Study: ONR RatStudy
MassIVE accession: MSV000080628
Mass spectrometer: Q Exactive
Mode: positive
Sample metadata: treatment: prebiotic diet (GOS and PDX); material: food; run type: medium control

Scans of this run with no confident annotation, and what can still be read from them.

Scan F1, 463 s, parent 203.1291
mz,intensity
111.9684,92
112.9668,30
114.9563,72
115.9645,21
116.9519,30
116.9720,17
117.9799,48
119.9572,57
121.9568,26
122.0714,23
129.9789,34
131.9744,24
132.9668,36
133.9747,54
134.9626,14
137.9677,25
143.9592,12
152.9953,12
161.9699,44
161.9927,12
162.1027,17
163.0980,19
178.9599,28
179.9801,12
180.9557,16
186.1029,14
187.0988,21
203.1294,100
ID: Tentative composition C11H15N4+. A better scan would help confirm this. Much of the strong signal is not assigned to this ion.

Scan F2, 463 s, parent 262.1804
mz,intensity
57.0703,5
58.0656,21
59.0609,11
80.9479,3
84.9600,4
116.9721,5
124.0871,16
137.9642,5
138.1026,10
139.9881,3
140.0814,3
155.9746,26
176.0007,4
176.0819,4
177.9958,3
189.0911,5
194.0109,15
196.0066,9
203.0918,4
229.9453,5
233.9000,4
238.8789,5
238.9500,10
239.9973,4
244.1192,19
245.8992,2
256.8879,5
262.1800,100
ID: The ion is C16H24NO2+. A better scan would help confirm this.

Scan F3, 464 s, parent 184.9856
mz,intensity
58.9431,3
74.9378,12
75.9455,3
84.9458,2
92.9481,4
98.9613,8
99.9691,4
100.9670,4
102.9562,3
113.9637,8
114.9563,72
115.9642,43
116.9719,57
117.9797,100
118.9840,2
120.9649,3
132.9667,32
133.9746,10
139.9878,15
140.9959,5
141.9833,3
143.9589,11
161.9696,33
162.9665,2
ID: Reads as inorganic or metal-containing ion.
